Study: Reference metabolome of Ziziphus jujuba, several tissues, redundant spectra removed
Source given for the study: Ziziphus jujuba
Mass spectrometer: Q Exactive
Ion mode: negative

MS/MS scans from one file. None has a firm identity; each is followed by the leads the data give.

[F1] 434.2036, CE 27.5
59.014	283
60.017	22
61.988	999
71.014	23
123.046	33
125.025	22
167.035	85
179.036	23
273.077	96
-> Small ions: 59.014 C2H3O2-. Candidate ion formulas, none certain: C19H32NO10- (score 0.28, explains 83%). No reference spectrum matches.

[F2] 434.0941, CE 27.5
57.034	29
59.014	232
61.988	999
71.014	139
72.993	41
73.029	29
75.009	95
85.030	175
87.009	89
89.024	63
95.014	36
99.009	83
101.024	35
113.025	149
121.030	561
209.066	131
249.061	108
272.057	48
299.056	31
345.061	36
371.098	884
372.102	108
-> Tentative composition C16H20NO13-.
Peak assignments: 272.057: C14H10NO5-; 249.061: C9H13O8-; 209.066: C7H13O7-; 121.030: C7H5O2-; 113.025: C5H5O3-; 99.009: C4H3O3-; 89.024: C3H5O3-; 87.009: C3H3O3-; 85.030: C4H5O2-; 75.009: C2H3O3-; 72.993: C2HO3-; 71.014: C3H3O2-; 59.014: C2H3O2-

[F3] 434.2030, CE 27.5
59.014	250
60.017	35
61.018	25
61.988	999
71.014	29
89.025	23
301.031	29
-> Small ions: 59.014 C2H3O2-. Candidate ion formulas, none certain: C19H32NO10- (score 0.89, explains 74%). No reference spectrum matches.

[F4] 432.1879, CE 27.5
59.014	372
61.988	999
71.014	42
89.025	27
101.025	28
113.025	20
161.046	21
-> Tentative composition C19H30NO10-.
Peak assignments: 71.014: C3H3O2-; 59.014: C2H3O2-

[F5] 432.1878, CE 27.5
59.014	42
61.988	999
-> Tentative composition C19H30NO10-.
Peak assignments: 59.014: C2H3O2-

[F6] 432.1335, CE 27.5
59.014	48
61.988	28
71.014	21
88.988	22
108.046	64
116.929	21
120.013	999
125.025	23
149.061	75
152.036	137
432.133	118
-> Small ions: 108.046 C6H6NO-. Candidate ion formulas, none certain: C18H26NO9S- (score 0.19, explains 94%). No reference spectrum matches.

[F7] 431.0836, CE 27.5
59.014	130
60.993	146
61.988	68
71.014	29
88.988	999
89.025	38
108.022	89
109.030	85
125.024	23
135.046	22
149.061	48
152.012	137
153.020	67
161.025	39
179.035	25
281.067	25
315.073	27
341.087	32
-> Small ions: 109.030 C6H5O2-, 59.014 C2H3O2-. Candidate ion formulas, none certain: C17H19O13- (score 0.45, explains 92%); C18H15N4O9- (score 0.38, explains 97%). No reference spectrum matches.

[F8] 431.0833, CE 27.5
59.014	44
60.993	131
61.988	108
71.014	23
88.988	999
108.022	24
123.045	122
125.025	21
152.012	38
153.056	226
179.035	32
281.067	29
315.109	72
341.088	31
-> Candidate ion formulas, none certain: C17H19O13- (score 0.81, explains 88%). If C17H19O13-: main product ions: 315.109 C14H19O8-, 153.056 C8H9O3-, 123.045 C7H7O2-, 88.988 C2HO4-, 60.993 CHO3-, 59.014 C2H3O2-. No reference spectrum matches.

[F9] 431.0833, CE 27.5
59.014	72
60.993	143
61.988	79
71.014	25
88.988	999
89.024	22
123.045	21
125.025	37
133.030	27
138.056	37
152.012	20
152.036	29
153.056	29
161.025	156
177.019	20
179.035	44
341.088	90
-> Small ions: 59.014 C2H3O2-. Candidate ion formulas, none certain: C21H20ClN2O4S- (score 0.47, explains 100%). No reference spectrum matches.

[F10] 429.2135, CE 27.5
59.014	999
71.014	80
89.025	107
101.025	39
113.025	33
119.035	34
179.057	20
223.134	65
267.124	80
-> Likely formula C21H34O9 ([M-H]-, ion C21H33O9-).
Peak assignments: 267.124: C14H19O5-; 223.134: C13H19O3-; 89.025: C3H5O3-; 71.014: C3H3O2-; 59.014: C2H3O2-

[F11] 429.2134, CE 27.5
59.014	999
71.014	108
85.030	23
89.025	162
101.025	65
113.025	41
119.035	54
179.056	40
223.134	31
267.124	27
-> Likely formula C21H34O9 ([M-H]-, ion C21H33O9-).
Peak assignments: 179.056: C6H11O6-; 119.035: C4H7O4-; 113.025: C5H5O3-; 101.025: C4H5O3-; 89.025: C3H5O3-; 71.014: C3H3O2-; 59.014: C2H3O2-

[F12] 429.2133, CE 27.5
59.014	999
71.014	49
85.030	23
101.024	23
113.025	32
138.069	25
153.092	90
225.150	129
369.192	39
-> Likely formula C21H34O9 ([M-H]-, ion C21H33O9-).
Peak assignments: 225.150: C13H21O3-; 153.092: C9H13O2-; 71.014: C3H3O2-; 59.014: C2H3O2-

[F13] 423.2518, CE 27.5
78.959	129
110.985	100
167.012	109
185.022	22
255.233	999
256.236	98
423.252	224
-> Tentatively CCCCCCCCCCCCCCCC(=O)OCC(O)COP(=O)(O)OC or a related isomer (C20H41O7P, [M-H]-). Likely class: Glycerophospholipids.
Candidates for C20H41O7P [M-H]-, with the chance of each: CCCCCCCCCCCCCCCC(=O)OCC(O)COP(=O)(O)OC (0.56); CCCCCCCCCCCCCCCC(=O)OC(CO)COP(=O)(O)OC (in silico) (0.04); (2-methoxy-3-phosphonooxypropyl) hexadecanoate, CCCCCCCCCCCCCCCC(=O)OCC(COP(=O)(O)O)OC (0.04); not listed (0.36)
Peak assignments: 423.252: precursor; 255.233: C16H31O2-; 167.012: C4H8O5P-; 110.985: CH4O4P-; 78.959: O3P-

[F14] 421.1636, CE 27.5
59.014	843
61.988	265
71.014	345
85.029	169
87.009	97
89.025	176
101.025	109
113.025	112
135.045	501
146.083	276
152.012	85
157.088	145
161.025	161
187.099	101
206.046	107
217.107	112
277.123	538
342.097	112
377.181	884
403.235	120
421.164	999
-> Small ions: 157.088 C8H13O3-, 146.083 C6H12NO3-, 113.025 C5H5O3-, 101.025 C4H5O3-, 89.025 C3H5O3-, 87.009 C3H3O3-, 85.029 C4H5O2-, 71.014 C3H3O2-, 59.014 C2H3O2-. Commonly read as 89.025 (lactate), though other structures fit. Formula: undetermined. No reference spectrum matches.

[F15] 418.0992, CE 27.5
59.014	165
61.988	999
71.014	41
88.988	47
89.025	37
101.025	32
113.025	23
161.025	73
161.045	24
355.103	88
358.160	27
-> Candidate ion formulas, none certain: C16H20NO12- (score 0.83, explains 90%). If C16H20NO12-: fragment formulas: 161.025 C9H5O3-, 88.988 C2HO4-, 71.014 C3H3O2-, 59.014 C2H3O2-. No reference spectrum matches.

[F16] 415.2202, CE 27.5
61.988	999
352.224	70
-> Candidate ion formulas, none certain: C18H31N4O7- (score 0.08, explains 94%). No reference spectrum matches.

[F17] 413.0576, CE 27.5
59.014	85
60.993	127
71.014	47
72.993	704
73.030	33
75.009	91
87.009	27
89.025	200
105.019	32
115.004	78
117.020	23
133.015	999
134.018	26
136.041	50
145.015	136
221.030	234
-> Candidate ion formulas, none certain: C13H17O15- (score 0.56, explains 94%); C17H18ClN2O6S- (score 0.13, explains 97%); C14H13N4O11- (score 0.09, explains 97%). If C13H17O15-: peaks explained: 221.030 C7H9O8-, 145.015 C5H5O5-, 133.015 C4H5O5-, 115.004 C4H3O4-, 89.025 C3H5O3-, 75.009 C2H3O3-, 72.993 C2HO3-, 71.014 C3H3O2-, 60.993 CHO3-, 59.014 C2H3O2-. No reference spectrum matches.

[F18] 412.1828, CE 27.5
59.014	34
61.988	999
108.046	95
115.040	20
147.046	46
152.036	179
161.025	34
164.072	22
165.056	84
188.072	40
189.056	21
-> Small ions: 108.046 C6H6NO-. Candidate ion formulas, none certain: C16H30NO11- (score 0.41, explains 94%); C17H34NO6S2- (score 0.16, explains 94%). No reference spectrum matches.

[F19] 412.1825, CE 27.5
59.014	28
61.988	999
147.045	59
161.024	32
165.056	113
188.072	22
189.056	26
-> Candidate ion formulas, none certain: C16H30NO11- (score 0.83, explains 93%). If C16H30NO11-: peaks explained: 165.056 C9H9O3-, 147.045 C9H7O2-. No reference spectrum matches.

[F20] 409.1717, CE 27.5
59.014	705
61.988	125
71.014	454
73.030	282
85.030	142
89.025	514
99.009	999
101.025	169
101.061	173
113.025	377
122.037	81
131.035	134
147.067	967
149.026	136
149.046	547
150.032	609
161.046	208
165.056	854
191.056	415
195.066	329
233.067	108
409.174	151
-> Small ions: 161.046 C6H9O5-, 149.046 C5H9O5-, 147.067 C6H11O4-, 131.035 C5H7O4-, 113.025 C5H5O3-, 101.061 C5H9O2-, 101.025 C4H5O3-, 99.009 C4H3O3-, 89.025 C3H5O3-, 85.030 C4H5O2-, 73.030 C3H5O2-, 71.014 C3H3O2-, 59.014 C2H3O2-. Commonly read as 161.046 (hexose fragment), 113.025 (hexuronic acid or hexose fragment), 89.025 (lactate), though other structures fit. Formula: undetermined. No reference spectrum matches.

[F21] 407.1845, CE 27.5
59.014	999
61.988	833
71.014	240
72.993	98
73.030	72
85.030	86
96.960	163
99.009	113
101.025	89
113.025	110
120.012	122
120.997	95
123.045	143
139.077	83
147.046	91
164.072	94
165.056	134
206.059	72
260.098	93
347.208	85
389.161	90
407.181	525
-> Small ions: 139.077 C8H11O2-, 123.045 C7H7O2-, 113.025 C5H5O3-, 101.025 C4H5O3-, 99.009 C4H3O3-, 85.030 C4H5O2-, 73.030 C3H5O2-, 72.993 C2HO3-, 71.014 C3H3O2-, 59.014 C2H3O2-. Candidate ion formulas, none certain: C17H31N2O7S- (score 0.19, explains 92%). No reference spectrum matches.

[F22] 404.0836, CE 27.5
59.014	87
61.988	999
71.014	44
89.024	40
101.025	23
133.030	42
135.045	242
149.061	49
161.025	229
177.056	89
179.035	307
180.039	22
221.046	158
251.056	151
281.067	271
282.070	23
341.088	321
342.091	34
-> Candidate ion formulas, none certain: C15H18NO12- (score 0.80, explains 91%). If C15H18NO12-: assigned ions: 281.067 C13H13O7-, 251.056 C12H11O6-, 221.046 C11H9O5-, 179.035 C9H7O4-, 177.056 C10H9O3-, 161.025 C9H5O3-, 149.061 C9H9O2-, 135.045 C8H7O2-, 133.030 C8H5O2-, 89.024 C3H5O3-, 71.014 C3H3O2-, 59.014 C2H3O2-. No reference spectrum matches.
